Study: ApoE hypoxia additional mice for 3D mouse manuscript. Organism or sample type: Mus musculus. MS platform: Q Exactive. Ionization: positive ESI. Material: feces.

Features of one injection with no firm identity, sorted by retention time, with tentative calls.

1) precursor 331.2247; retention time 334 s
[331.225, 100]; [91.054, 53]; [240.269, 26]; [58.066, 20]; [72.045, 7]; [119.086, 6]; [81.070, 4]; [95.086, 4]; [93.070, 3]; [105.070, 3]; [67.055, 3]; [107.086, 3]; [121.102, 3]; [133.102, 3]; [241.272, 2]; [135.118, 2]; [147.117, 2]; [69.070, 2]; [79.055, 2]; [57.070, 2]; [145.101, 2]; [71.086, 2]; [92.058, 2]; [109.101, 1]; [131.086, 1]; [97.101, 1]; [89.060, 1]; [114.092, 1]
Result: Best ion formula, uncertain: C19H32NaO3+. This ion alone may not settle the call.
Assigned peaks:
  m/z 67.055 C5H7+
  m/z 81.070 C6H9+
  m/z 91.054 C7H7+
  m/z 93.070 C7H9+
  m/z 95.086 C7H11+
  m/z 105.070 C8H9+
  m/z 107.086 C8H11+
  m/z 119.086 C9H11+
  m/z 121.102 C9H13+
  m/z 133.102 C10H13+
  m/z 135.118 C10H15+
  m/z 331.225 C19H32NaO3+ precursor

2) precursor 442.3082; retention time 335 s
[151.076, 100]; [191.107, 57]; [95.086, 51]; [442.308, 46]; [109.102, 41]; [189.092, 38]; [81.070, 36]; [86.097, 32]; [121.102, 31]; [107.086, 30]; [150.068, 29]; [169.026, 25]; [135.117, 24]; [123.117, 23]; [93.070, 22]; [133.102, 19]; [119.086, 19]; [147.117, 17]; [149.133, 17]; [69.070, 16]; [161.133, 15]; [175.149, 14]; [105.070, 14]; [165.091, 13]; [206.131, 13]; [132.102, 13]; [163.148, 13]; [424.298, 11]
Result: Formula candidates: C24H45NO4P+ (score 0.61, explains 95%); C26H40N3O3+ (score 0.12, explains 95%). Top candidate: [M+H]+ of C24H44NO4P. Under C24H45NO4P+: fragments: 424.298 C24H43NO3P+, 175.149 C13H19+, 163.148 C12H19+, 161.133 C12H17+, 149.133 C11H17+, 147.117 C11H15+, 135.117 C10H15+, 133.102 C10H13+, 123.117 C9H15+, 121.102 C9H13+, 119.086 C9H11+, 109.102 C8H13+, 107.086 C8H11+, 105.070 C8H9+, 95.086 C7H11+, 93.070 C7H9+, 86.097 C5H12N+, 81.070 C6H9+, 69.070 C5H9+. Mass differences fit H2O to 424.298.

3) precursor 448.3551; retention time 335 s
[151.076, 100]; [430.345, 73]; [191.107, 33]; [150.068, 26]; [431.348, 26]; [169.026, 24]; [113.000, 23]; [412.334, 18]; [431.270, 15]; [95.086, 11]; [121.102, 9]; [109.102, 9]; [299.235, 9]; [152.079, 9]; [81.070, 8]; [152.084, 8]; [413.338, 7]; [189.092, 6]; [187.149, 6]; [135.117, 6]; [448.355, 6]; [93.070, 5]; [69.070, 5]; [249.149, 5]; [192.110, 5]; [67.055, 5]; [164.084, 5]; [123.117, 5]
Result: Formula candidates: C24H51NO4P+ (score 0.47, explains 73%); C26H46N3O3+ (score 0.09, explains 67%). Mass differences fit H2O to 430.345, 2 H2O to 412.334. By mass alone: 135.117 C10H15+, 121.102 C9H13+, 109.102 C8H13+, 95.086 C7H11+, 93.070 C7H9+, 81.070 C6H9+, 69.070 C5H9+.

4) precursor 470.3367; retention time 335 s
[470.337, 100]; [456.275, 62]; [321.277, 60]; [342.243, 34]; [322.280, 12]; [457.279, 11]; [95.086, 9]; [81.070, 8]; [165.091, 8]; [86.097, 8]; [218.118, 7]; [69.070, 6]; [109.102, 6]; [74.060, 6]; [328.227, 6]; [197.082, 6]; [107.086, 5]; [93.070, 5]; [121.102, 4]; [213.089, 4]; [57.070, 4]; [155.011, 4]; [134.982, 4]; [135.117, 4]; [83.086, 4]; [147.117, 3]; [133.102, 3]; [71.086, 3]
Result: By mass alone: 147.117 C11H15+, 135.117 C10H15+, 133.102 C10H13+, 121.102 C9H13+, 109.102 C8H13+, 107.086 C8H11+, 95.086 C7H11+, 93.070 C7H9+, 86.097 C5H12N+, 83.086 C6H11+, 81.070 C6H9+, 74.060 C3H8NO+, 71.086 C5H11+, 69.070 C5H9+, 57.070 C4H9+.

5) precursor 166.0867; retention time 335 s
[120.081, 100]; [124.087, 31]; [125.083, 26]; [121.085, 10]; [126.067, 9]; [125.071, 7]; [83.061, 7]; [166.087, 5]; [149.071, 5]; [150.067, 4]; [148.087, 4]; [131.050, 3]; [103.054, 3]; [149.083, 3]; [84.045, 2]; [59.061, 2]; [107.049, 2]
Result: [M+H]+ of C9H11NO2, probably Phenylalanine, NC(Cc1ccccc1)C(=O)O. Class: Carboxylic acids and derivatives.
Ranked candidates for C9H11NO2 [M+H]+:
  Phenylalanine, NC(Cc1ccccc1)C(=O)O (0.89)
  not listed (0.11)
Assigned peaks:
  m/z 120.081 C8H10N+ phenylalanine immonium
  m/z 166.087 C9H12NO2+ precursor

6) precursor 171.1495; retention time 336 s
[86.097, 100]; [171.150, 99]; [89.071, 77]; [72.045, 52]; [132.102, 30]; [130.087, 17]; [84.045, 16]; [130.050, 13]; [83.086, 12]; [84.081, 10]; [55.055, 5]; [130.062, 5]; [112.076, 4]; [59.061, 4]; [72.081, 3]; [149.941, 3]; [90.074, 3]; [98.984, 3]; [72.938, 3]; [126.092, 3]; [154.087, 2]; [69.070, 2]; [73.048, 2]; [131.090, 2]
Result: Likely formula C9H18N2O ([M+H]+, ion C9H19N2O+).
Ranked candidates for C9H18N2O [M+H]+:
  3-Cyclohexyl-1,1-dimethylurea, CN(C)C(=O)NC1CCCCC1 (0.44)
  not listed (0.56)
Assigned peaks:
  m/z 55.055 C4H7+
  m/z 72.045 C3H6NO+ (C6H13N lost)
  m/z 83.086 C6H11+ (C3H8N2O lost)
  m/z 84.045 C4H6NO+ (C5H13N lost)
  m/z 84.081 C5H10N+ (C4H9NO lost)
  m/z 86.097 C5H12N+ (C4H7NO lost)
  m/z 89.071 C3H9N2O+ (C6H10 lost)
  m/z 112.076 C6H10NO+ (C3H9N lost)
  m/z 171.150 C9H19N2O+ precursor

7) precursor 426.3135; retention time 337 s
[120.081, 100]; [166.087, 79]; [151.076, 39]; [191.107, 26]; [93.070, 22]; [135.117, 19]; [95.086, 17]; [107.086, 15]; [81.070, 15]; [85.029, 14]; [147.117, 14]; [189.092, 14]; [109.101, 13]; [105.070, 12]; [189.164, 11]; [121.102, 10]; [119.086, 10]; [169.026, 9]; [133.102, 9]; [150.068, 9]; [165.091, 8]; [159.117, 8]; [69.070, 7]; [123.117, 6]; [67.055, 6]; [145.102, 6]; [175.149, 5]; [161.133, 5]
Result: Formula candidates: C24H45NO3P+ (score 0.43, explains 97%). By mass alone: 161.133 C12H17+, 159.117 C12H15+, 147.117 C11H15+, 145.102 C11H13+, 135.117 C10H15+, 133.102 C10H13+, 123.117 C9H15+, 121.102 C9H13+, 120.081 C8H10N+, 119.086 C9H11+, 109.101 C8H13+, 107.086 C8H11+, 105.070 C8H9+, 95.086 C7H11+, 93.070 C7H9+, 85.029 C4H5O2+, 81.070 C6H9+, 69.070 C5H9+, 67.055 C5H7+. Possible markers: 120.081 (phenylalanine immonium).

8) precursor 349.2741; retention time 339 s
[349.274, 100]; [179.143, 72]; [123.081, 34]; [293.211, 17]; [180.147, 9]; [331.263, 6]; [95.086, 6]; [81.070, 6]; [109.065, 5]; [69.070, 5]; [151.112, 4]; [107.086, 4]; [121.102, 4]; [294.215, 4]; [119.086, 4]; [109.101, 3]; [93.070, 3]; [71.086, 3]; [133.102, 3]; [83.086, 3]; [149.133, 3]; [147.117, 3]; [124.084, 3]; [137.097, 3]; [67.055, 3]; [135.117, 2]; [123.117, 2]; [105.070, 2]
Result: Tentatively 12,15-Epoxy-13,14-dimethyleicosa-10,12,14-trienoic acid, CCCCCc1oc(C=CCCCCCCCCC(=O)O)c(C)c1C or a related isomer (C22H36O3, [M+H]+).
Ranked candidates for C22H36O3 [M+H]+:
  12,15-Epoxy-13,14-dimethyleicosa-10,12,14-trienoic acid, CCCCCc1oc(C=CCCCCCCCCC(=O)O)c(C)c1C (0.53)
  not listed (0.47)
Assigned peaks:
  m/z 69.070 C5H9+
  m/z 71.086 C5H11+
  m/z 81.070 C6H9+
  m/z 83.086 C6H11+
  m/z 93.070 C7H9+
  m/z 95.086 C7H11+
  m/z 107.086 C8H11+
  m/z 109.065 C7H9O+
  m/z 109.101 C8H13+
  m/z 119.086 C9H11+
  m/z 121.102 C9H13+
  m/z 123.081 C8H11O+
  m/z 133.102 C10H13+
  m/z 149.133 C11H17+
  m/z 151.112 C10H15O+
  m/z 179.143 C12H19O+
  m/z 293.211 C18H29O3+ (C4H8 lost)
  m/z 331.263 C22H35O2+ (H2O lost)
  m/z 349.274 C22H37O3+ precursor

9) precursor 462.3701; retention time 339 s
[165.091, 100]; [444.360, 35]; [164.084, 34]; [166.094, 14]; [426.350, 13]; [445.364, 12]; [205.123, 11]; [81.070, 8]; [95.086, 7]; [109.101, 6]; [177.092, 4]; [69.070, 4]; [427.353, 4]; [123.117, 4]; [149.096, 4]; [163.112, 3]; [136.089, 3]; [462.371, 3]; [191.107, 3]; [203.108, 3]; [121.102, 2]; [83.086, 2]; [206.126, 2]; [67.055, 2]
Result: Formula candidates: C27H48N3O3+ (score 0.69, explains 85%); C25H53NO4P+ (score 0.29, explains 85%). Top candidate: [M+H]+ of C27H47N3O3. Under C27H48N3O3+: main product ions: 444.360 C27H46N3O2+, 426.350 C27H44N3O+, 205.123 C13H17O2+, 165.091 C10H13O2+, 109.101 C8H13+, 95.086 C7H11+, 81.070 C6H9+. Mass differences fit H2O to 444.360, 2 H2O to 426.350.

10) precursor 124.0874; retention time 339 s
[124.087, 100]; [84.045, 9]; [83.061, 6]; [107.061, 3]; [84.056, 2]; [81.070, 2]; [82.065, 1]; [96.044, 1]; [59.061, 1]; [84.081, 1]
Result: Ion formula C6H10N3+; adduct and structure open. Class: Diazines.
Assigned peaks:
  m/z 59.061 C2H7N2+ (C4H3N lost)
  m/z 82.065 C5H8N+ (CH2N2 lost)
  m/z 83.061 C4H7N2+ (C2H3N lost)
  m/z 84.056 C3H6N3+ (C3H4 lost)
  m/z 84.081 C5H10N+ (CN2 lost)
  m/z 107.061 C6H7N2+ (NH3 lost)
  m/z 124.087 C6H10N3+ precursor

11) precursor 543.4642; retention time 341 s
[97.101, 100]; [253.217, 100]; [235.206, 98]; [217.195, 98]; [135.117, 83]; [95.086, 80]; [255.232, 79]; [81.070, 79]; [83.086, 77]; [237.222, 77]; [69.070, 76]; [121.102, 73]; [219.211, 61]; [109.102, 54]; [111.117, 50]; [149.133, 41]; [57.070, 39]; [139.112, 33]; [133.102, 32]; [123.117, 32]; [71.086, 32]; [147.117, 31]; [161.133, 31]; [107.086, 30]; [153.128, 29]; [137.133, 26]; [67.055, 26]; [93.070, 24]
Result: Formula candidates: C32H63O6+ (score 0.47, explains 100%). By mass alone: 161.133 C12H17+, 153.128 C10H17O+, 149.133 C11H17+, 147.117 C11H15+, 139.112 C9H15O+, 137.133 C10H17+, 135.117 C10H15+, 133.102 C10H13+, 123.117 C9H15+, 121.102 C9H13+, 111.117 C8H15+, 109.102 C8H13+, 107.086 C8H11+, 97.101 C7H13+, 95.086 C7H11+, 93.070 C7H9+, 83.086 C6H11+, 81.070 C6H9+, 71.086 C5H11+, 69.070 C5H9+, 67.055 C5H7+, 57.070 C4H9+.

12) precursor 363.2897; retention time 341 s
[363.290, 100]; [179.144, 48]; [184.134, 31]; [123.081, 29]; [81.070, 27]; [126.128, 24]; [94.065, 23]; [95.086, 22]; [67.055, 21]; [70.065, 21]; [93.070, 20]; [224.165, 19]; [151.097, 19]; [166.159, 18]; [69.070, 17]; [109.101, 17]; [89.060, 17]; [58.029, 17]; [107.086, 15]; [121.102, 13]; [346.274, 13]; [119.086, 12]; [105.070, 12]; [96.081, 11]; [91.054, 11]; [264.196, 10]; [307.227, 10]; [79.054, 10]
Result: Mass differences fit C4H8 to 307.227. By mass alone: 151.097 C6H15O4+, 126.128 C8H16N+, 123.081 C8H11O+, 121.102 C9H13+, 119.086 C9H11+, 109.101 C8H13+, 107.086 C8H11+, 105.070 C8H9+, 96.081 C6H10N+, 95.086 C7H11+, 94.065 C6H8N+, 93.070 C7H9+, 91.054 C7H7+, 89.060 C4H9O2+, 81.070 C6H9+, 79.054 C6H7+, 70.065 C4H8N+, 69.070 C5H9+, 67.055 C5H7+, 58.029 C2H4NO+. Possible markers: 91.054 (benzyl or tropylium), 89.060 (polyethylene glycol unit), 70.065 (proline immonium).

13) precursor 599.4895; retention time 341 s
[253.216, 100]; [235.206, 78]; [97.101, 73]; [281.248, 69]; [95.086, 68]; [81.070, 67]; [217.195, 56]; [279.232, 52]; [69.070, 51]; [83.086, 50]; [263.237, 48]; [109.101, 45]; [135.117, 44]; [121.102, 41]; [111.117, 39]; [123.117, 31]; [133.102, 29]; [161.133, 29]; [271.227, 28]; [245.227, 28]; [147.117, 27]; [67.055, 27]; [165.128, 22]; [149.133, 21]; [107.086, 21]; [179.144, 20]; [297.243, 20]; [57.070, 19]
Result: Best ion formula, uncertain: C35H67O7+.
Assigned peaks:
  m/z 57.070 C4H9+
  m/z 67.055 C5H7+
  m/z 69.070 C5H9+
  m/z 81.070 C6H9+
  m/z 83.086 C6H11+
  m/z 95.086 C7H11+
  m/z 97.101 C7H13+
  m/z 107.086 C8H11+
  m/z 109.101 C8H13+
  m/z 111.117 C8H15+
  m/z 121.102 C9H13+
  m/z 123.117 C9H15+
  m/z 133.102 C10H13+
  m/z 135.117 C10H15+
  m/z 147.117 C11H15+
  m/z 149.133 C11H17+
  m/z 161.133 C12H17+
  m/z 165.128 C11H17O+
  m/z 179.144 C12H19O+
  m/z 217.195 C16H25+
  m/z 235.206 C16H27O+
  m/z 245.227 C18H29+
  m/z 253.216 C16H29O2+
  m/z 263.237 C18H31O+
  m/z 271.227 C16H31O3+
  m/z 279.232 C18H31O2+
  m/z 281.248 C18H33O2+
  m/z 297.243 C18H33O3+

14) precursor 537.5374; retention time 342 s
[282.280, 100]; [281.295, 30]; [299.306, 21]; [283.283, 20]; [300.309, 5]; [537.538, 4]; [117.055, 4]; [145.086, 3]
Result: Tentatively N-[2-(hexadecanoylamino)ethyl]hexadecanamide, CCCCCCCCCCCCCCCC(=O)NCCNC(=O)CCCCCCCCCCCCCCC or a related isomer (C34H68N2O2, [M+H]+). Class: Fatty Acyls.
Ranked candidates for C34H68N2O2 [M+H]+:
  N-[2-(hexadecanoylamino)ethyl]hexadecanamide, CCCCCCCCCCCCCCCC(=O)NCCNC(=O)CCCCCCCCCCCCCCC (0.68)
  not listed (0.32)
Assigned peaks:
  m/z 281.295 C18H37N2+
  m/z 282.280 C18H36NO+
  m/z 299.306 C18H39N2O+
  m/z 537.538 C34H69N2O2+ precursor

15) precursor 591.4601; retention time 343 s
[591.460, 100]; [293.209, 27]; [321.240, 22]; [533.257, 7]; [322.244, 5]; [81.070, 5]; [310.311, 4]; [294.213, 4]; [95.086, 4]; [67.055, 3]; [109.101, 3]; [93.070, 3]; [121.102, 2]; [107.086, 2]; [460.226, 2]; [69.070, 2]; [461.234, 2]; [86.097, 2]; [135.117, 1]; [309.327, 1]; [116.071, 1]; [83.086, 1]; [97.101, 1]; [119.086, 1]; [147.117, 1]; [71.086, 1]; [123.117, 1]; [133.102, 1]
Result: Likely formula C34H64O6 ([M+Na]+, ion C34H64NaO6+). This ion alone may not settle the call.
Assigned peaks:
  m/z 67.055 C5H7+
  m/z 69.070 C5H9+
  m/z 71.086 C5H11+
  m/z 81.070 C6H9+
  m/z 83.086 C6H11+
  m/z 93.070 C7H9+
  m/z 95.086 C7H11+
  m/z 97.101 C7H13+
  m/z 107.086 C8H11+
  m/z 109.101 C8H13+
  m/z 119.086 C9H11+
  m/z 121.102 C9H13+
  m/z 123.117 C9H15+
  m/z 133.102 C10H13+
  m/z 135.117 C10H15+
  m/z 147.117 C11H15+
  m/z 293.209 C16H30NaO3+
  m/z 321.240 C18H34NaO3+
  m/z 591.460 C34H64NaO6+ precursor

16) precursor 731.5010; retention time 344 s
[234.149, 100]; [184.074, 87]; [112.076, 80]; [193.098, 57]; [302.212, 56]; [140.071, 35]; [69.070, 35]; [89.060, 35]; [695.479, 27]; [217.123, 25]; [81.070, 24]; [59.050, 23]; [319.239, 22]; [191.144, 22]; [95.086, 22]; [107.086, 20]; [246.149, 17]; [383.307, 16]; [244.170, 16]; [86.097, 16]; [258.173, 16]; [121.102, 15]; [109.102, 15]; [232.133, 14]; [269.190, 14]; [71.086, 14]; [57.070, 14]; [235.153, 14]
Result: Mass differences fit 2 H2O to 695.479. By mass alone: 140.071 C7H10NO2+, 121.102 C9H13+, 112.076 C6H10NO+, 109.102 C8H13+, 107.086 C8H11+, 95.086 C7H11+, 89.060 C4H9O2+, 86.097 C5H12N+, 81.070 C6H9+, 71.086 C5H11+, 69.070 C5H9+, 59.050 C3H7O+, 57.070 C4H9+. Possible markers: 89.060 (polyethylene glycol unit).

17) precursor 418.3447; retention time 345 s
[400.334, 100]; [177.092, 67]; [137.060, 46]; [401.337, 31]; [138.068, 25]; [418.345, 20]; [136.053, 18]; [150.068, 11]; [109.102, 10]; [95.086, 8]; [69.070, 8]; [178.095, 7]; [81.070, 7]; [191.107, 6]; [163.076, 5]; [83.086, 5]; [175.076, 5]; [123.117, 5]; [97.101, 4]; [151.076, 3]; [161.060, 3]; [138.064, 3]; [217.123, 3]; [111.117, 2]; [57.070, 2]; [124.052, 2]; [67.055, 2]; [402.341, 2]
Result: Formula candidates: C23H49NO3P+ (score 0.15, explains 89%); C25H44N3O2+ (score 0.09, explains 89%). Mass differences fit H2O to 400.334. By mass alone: 137.060 C8H9O2+, 123.117 C9H15+, 109.102 C8H13+, 95.086 C7H11+, 83.086 C6H11+, 81.070 C6H9+, 69.070 C5H9+.

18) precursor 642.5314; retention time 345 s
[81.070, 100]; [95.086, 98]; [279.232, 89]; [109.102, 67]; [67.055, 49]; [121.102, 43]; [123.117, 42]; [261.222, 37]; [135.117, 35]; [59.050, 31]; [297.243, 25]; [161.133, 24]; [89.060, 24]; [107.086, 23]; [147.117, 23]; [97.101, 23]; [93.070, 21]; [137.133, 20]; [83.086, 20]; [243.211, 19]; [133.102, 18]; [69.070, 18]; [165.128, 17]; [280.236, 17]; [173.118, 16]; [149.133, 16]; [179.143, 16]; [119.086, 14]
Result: Best ion formula, uncertain: C37H72NO7+.
Assigned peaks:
  m/z 59.050 C3H7O+
  m/z 67.055 C5H7+
  m/z 69.070 C5H9+
  m/z 81.070 C6H9+
  m/z 83.086 C6H11+
  m/z 93.070 C7H9+
  m/z 95.086 C7H11+
  m/z 97.101 C7H13+
  m/z 107.086 C8H11+
  m/z 109.102 C8H13+
  m/z 119.086 C9H11+
  m/z 121.102 C9H13+
  m/z 123.117 C9H15+
  m/z 133.102 C10H13+
  m/z 135.117 C10H15+
  m/z 137.133 C10H17+
  m/z 147.117 C11H15+
  m/z 149.133 C11H17+
  m/z 161.133 C12H17+
  m/z 165.128 C11H17O+
  m/z 173.118 C9H17O3+
  m/z 179.143 C12H19O+
  m/z 243.211 C18H27+
  m/z 261.222 C18H29O+
  m/z 279.232 C18H31O2+
  m/z 297.243 C18H33O3+

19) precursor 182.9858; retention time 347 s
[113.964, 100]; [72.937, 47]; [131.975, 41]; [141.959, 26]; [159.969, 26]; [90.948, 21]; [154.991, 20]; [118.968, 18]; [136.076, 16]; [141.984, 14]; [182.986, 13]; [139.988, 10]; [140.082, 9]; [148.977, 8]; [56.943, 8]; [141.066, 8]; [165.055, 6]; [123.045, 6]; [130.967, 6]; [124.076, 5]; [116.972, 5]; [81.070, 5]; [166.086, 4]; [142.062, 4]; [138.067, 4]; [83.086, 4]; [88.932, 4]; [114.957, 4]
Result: Likely inorganic or metal-containing ion.
